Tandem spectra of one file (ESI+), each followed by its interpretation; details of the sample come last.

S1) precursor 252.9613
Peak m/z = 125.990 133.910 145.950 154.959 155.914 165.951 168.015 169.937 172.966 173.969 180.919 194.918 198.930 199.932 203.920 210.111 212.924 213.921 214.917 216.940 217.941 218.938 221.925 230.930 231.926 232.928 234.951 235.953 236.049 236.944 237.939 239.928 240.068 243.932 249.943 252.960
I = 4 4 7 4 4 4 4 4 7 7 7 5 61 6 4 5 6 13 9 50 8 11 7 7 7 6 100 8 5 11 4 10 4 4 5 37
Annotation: Reads as inorganic or metal-containing ion. This scan alone may not settle the call. tR 140 s.

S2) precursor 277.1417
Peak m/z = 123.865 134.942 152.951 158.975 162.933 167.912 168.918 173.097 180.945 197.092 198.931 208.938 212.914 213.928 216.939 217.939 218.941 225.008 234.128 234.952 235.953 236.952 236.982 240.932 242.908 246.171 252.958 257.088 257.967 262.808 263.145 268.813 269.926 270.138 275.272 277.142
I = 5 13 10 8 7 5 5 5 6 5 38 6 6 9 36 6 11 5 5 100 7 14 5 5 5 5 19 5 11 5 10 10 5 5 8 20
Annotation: Reads as inorganic or metal-containing ion. This scan alone may not settle the call. tR 292 s.

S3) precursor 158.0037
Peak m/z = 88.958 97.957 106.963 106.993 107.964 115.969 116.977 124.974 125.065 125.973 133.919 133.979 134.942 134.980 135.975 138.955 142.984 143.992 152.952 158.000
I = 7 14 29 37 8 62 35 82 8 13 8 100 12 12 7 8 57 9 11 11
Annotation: Reads as inorganic or metal-containing ion. tR 126 s.

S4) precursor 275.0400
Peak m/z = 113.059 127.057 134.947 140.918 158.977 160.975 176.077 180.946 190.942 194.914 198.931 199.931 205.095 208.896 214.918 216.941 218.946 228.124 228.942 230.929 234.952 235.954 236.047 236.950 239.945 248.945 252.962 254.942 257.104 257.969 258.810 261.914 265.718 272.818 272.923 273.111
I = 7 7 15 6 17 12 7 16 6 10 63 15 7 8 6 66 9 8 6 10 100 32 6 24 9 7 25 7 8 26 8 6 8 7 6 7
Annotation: Reads as inorganic or metal-containing ion. tR 282 s.

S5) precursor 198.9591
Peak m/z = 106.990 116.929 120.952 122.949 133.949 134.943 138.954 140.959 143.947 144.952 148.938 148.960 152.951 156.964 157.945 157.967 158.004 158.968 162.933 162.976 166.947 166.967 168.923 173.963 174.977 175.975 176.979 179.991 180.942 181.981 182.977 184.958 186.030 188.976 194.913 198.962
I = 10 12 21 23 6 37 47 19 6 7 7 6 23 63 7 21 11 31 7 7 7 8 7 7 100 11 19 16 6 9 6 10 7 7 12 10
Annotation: Reads as inorganic or metal-containing ion. This scan alone may not settle the call. tR 162 s.

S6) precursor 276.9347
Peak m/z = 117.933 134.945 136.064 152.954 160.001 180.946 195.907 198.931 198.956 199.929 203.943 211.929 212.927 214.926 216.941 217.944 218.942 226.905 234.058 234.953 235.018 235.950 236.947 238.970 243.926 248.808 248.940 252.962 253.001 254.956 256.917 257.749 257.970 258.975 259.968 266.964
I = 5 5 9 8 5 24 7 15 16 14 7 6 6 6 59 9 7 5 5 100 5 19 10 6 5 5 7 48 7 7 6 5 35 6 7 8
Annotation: Reads as inorganic or metal-containing ion. tR 197 s.

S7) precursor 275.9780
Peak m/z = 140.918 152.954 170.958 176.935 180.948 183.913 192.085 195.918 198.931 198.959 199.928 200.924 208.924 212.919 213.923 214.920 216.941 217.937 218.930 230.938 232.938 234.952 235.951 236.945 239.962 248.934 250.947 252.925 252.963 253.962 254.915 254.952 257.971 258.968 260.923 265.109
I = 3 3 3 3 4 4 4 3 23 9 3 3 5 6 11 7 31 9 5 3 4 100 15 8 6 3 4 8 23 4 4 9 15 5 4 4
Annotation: Reads as inorganic or metal-containing ion. tR 272 s.

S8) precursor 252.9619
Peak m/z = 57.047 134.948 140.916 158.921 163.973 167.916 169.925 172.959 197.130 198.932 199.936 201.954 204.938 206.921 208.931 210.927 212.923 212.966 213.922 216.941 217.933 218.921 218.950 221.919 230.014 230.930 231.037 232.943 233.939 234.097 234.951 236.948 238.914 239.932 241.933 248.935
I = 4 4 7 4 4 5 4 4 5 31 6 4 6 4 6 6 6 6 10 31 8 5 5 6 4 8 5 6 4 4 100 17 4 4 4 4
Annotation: Reads as inorganic or metal-containing ion. This scan alone may not settle the call. tR 171 s.

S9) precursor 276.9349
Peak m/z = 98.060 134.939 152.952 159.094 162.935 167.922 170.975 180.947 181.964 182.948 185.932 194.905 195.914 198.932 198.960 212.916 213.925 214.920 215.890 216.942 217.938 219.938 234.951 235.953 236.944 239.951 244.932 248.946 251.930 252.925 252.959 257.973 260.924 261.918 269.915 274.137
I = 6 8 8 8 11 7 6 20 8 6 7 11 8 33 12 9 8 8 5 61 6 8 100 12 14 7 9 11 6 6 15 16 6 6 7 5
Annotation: Reads as inorganic or metal-containing ion. This scan alone may not settle the call. tR 164 s.

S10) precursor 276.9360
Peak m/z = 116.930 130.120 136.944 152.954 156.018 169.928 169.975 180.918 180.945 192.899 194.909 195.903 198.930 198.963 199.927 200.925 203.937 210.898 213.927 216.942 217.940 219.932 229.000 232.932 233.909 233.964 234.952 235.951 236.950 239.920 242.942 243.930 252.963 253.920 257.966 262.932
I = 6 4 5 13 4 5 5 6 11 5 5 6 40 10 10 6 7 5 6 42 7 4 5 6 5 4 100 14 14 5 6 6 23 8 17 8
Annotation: Reads as inorganic or metal-containing ion. tR 243 s.

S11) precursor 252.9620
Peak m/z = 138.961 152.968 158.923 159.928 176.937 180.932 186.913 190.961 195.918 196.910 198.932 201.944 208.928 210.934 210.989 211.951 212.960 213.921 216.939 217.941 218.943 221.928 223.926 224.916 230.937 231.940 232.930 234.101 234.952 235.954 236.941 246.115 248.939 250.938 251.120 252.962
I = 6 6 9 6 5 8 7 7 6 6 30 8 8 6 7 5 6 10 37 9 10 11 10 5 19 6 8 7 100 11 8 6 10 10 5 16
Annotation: Neutral losses: H2O to 234.952, 3 H2O to 198.932. tR 203 s.

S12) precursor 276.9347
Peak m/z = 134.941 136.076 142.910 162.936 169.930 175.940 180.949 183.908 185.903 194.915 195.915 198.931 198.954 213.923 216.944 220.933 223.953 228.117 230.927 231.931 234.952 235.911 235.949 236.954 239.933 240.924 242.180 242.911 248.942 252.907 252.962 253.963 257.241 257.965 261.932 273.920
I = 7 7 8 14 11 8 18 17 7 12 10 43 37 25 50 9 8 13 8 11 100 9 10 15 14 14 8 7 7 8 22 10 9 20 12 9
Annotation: Reads as inorganic or metal-containing ion. This scan alone may not settle the call. tR 120 s.

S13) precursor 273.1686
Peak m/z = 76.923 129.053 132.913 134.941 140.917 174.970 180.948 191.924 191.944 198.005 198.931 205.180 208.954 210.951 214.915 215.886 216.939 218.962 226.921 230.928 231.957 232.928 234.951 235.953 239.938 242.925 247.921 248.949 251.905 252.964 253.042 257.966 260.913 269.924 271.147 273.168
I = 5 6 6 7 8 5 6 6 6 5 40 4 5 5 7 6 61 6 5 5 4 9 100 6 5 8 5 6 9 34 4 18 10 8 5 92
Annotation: Reads as inorganic or metal-containing ion. This scan alone may not settle the call. tR 216 s.

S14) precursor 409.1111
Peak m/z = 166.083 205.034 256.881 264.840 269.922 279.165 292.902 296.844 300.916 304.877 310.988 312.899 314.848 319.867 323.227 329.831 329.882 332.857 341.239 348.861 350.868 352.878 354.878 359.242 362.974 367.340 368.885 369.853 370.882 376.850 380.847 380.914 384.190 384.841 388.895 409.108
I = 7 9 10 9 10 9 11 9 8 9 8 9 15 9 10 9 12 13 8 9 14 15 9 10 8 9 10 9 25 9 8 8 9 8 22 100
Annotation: The ion is C22H18N4NaOS+. This ion alone may not settle the call. Some main peaks are unassigned, so the spectrum may be mixed. tR 238 s.

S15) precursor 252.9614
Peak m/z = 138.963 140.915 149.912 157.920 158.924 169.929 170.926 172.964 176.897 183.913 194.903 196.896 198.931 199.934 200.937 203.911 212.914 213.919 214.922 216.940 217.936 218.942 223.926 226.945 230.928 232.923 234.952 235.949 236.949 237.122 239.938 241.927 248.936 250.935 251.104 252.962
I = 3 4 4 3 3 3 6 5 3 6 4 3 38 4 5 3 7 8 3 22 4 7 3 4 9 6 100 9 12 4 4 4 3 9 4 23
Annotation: Reads as inorganic or metal-containing ion. tR 108 s.

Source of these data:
Mass spectrometer: maXis
Method: C18 reversed-phase UPLC, maXis Q-TOF, positive ESI
Time: baseline (visit 1)
Clinical group: chronic periodontitis
Project: Periodontitis
Repository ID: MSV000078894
